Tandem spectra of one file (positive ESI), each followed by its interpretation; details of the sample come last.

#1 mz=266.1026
[[88.0394, 44] [C3H6NO2+] [105.0699, 100] [C8H9+] [116.0343, 19] [C4H6NO3+] [133.0648, 5] [C9H9O+] [134.0448, 96] [C4H8NO4+]]
Result: [M+H]+ of C13H15NO5; best candidate, uncertain: 2-(3-phenylpropanoylamino)butanedioic acid, O=C(O)CC(NC(=O)CCc1ccccc1)C(=O)O. Class: Carboxylic acids and derivatives. RT 2.4 min.
Ranked candidates for C13H15NO5 [M+H]+: 0.53 2-(3-phenylpropanoylamino)butanedioic acid, O=C(O)CC(NC(=O)CCc1ccccc1)C(=O)O; 0.07 2-[[2-(4-methylphenyl)acetyl]amino]butanedioic acid, Cc1ccc(CC(=O)NC(CC(=O)O)C(=O)O)cc1; 0.40 something else

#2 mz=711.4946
[[79.0543, 6] [C6H7+] [81.0700, 44] [C6H9+] [93.0698, 12] [C7H9+] [95.0855, 51] [C7H11+] [107.0853, 11] [C8H11+] [109.1011, 21] [C8H13+] [112.9996, 7] [CH6O4P+] [119.0848, 6] [C9H11+] [137.1323, 6] [C10H17+] [149.1320, 6] [C11H17+] [169.0266, 10] [C4H10O5P+] [263.2375, 18] [C18H31O+] [337.2744, 10] [C21H37O3+] [599.5037, 100] [C39H67O4+]]
Result: C40H72O8P+; most likely C40H71O8P as [M+H]+. No structure assigned. Class: Glycerophospholipids. RT 6.9 min.
Ranked candidates for C40H71O8P [M+H]+: 0.30 CCCCCC=CCC=CCCCCCCCC(=O)OCC(COP(=O)(O)OC)OC(=O)CCCCCCCC=CCC=CCCCCC; 0.70 something else

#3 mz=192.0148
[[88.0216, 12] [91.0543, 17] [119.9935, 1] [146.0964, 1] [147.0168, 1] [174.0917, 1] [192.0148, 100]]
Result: Composition C6H10NO2S2+; not identified further. Another ion of the same compound would help confirm this. RT 0.5 min.

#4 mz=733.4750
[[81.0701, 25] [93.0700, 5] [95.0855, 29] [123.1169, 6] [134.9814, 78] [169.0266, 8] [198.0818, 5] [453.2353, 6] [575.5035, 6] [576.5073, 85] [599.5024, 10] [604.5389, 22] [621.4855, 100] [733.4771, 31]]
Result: Ion formula probably C40H71NaO8P+. RT 7.2 min.

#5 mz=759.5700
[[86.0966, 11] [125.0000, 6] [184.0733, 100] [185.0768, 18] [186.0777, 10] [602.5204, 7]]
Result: Likely the lipid PC 34:2 (C42H80NO8P, [M+H]+). The selected precursor is its M+1 isotope peak. RT 7.0 min.

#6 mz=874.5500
[[79.0544, 13] [C6H7+] [81.0702, 23] [C6H9+] [91.0544, 5] [C7H7+] [93.0700, 14] [C7H9+] [95.0857, 27] [C7H11+] [107.0854, 10] [C8H11+] [109.1011, 13] [C8H13+] [119.0855, 5] [C9H11+] [121.1011, 12] [C9H13+] [123.1167, 5] [C9H15+] [597.4879, 100] [C39H65O4+]]
Result: A weak lead: PI 36:5, C45H77O13P, [M+NH4]+. RT 5.6 min.

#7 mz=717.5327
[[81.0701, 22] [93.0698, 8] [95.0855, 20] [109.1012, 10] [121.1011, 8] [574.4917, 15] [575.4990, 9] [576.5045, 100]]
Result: By mass alone: 121.1011 C9H13+, 109.1012 C8H13+, 95.0855 C7H11+, 93.0698 C7H9+, 81.0701 C6H9+. RT 5.2 min.

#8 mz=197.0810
[[125.0598, 24] [C7H9O2+ (loss of C3H4O2)] [151.0391, 100] [C8H7O3+ (loss of C2H6O)] [179.0703, 38] [C10H11O3+ (loss of H2O)] [197.0807, 12] [precursor]]
Result: [M+H]+ of C10H12O4; best candidate, uncertain: beta-Hydroxypropiovanillone, COc1cc(C(=O)CCO)ccc1O. Class: Organooxygen compounds. RT 1.7 min.
Ranked candidates for C10H12O4 [M+H]+: 0.59 beta-Hydroxypropiovanillone, COc1cc(C(=O)CCO)ccc1O; 0.03 3-hydroxy-1-(3-hydroxy-4-methoxyphenyl)propan-1-one, COc1ccc(C(=O)CCO)cc1O; 0.38 something else

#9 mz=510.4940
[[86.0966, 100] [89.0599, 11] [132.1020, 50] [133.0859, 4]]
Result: By mass alone: 132.1020 C6H14NO2+, 89.0599 C4H9O2+, 86.0966 C5H12N+. Commonly read as 86.0966 (leucine or isoleucine immonium), though other structures fit. RT 5.8 min.

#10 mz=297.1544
[[89.0597, 34] [C4H9O2+] [117.0910, 23] [C6H13O2+] [135.1015, 100] [C6H15O3+]]
Result: Ion formula probably C12H25O8+. RT 0.6 min.

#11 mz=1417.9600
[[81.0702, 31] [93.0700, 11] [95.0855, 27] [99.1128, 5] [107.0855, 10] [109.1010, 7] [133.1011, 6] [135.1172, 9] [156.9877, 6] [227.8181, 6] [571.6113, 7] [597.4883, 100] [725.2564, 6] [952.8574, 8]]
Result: Ion formula probably C80H139O16P2+. Another ion of the same compound would help confirm this. Much of the strong signal is not assigned to this ion. RT 5.7 min.

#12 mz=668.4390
[[83.0493, 16] [C5H7O+] [83.0856, 24] [C6H11+] [99.0804, 12] [C6H11O+] [109.1012, 21] [C8H13+] [151.1120, 11] [C10H15O+] [161.0960, 13] [C11H13O+] [173.1329, 20] [C13H17+] [179.1430, 16] [C12H19O+] [219.1385, 15] [C14H19O2+] [237.1474, 25] [335.2366, 26] [C24H31O+] [353.2473, 100] [C24H33O2+] [371.2578, 67] [C24H35O3+] [389.2690, 64] [C24H37O4+]]
Result: C36H62NO10+; most likely C36H58O10 as [M+NH4]+. No structure assigned. Class: Steroids and steroid derivatives. RT 3.0 min.

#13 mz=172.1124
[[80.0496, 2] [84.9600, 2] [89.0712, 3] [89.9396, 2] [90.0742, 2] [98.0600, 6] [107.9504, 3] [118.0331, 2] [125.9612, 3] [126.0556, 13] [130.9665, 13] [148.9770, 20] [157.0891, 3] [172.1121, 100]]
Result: Reads as inorganic or metal-containing ion. RT 2.3 min.

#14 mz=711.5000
[[79.0545, 12] [C6H7+] [81.0702, 47] [C6H9+] [91.0542, 10] [C7H7+] [93.0700, 12] [C7H9+] [95.0857, 35] [C7H11+] [105.0698, 5] [C8H9+] [107.0854, 10] [C8H11+] [109.1010, 19] [C8H13+] [119.0859, 5] [C9H11+] [121.1014, 10] [C9H13+] [123.1168, 9] [C9H15+] [169.0262, 6] [C4H10O5P+] [337.2746, 6] [C21H37O3+] [599.5029, 100] [C39H67O4+]]
Result: Tentatively CCCCCC=CCC=CCCCCCCCC(=O)OCC(COP(=O)(O)OC)OC(=O)CCCCCCCC=CCC=CCCCCC or a related isomer (C40H71O8P, [M+H]+). Class: Glycerophospholipids. RT 5.6 min.
Ranked candidates for C40H71O8P [M+H]+: 0.51 CCCCCC=CCC=CCCCCCCCC(=O)OCC(COP(=O)(O)OC)OC(=O)CCCCCCCC=CCC=CCCCCC; 0.49 something else

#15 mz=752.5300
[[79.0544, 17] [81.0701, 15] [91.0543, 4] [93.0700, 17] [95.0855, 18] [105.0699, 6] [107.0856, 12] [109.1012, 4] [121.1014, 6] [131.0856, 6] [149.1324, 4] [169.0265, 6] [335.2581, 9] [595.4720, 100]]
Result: By mass alone: 131.0856 C10H11+, 121.1014 C9H13+, 107.0856 C8H11+, 105.0699 C8H9+, 95.0855 C7H11+, 93.0700 C7H9+, 81.0701 C6H9+, 79.0544 C6H7+. Formula candidates: C40H75NNaO10+ (91% of fragment height). RT 5.1 min.

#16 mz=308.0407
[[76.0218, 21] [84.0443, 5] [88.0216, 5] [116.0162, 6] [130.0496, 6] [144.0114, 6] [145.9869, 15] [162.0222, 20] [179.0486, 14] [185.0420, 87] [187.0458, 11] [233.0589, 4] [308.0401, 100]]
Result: Precursor loses C6H10O5 to 145.9869. By mass alone: 84.0443 C4H6NO+. Formula candidates: C14H14NO3S2+ (69% of fragment height). RT 0.6 min.

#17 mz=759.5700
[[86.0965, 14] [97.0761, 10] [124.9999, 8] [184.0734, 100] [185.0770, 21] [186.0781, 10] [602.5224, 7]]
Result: A weak lead: PC 34:2, C42H80NO8P, [M+H]+. The selected precursor is its M+1 isotope peak. RT 7.5 min.

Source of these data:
Source: Cucumis melo
MS platform: Q Exactive
This injection: treatment: Pseudomonas 1606 plus Bacillus FZB42; time: 5 days; material: root, end section
Title: bacterized roots
Tags: Bacterized melon roots
Accession: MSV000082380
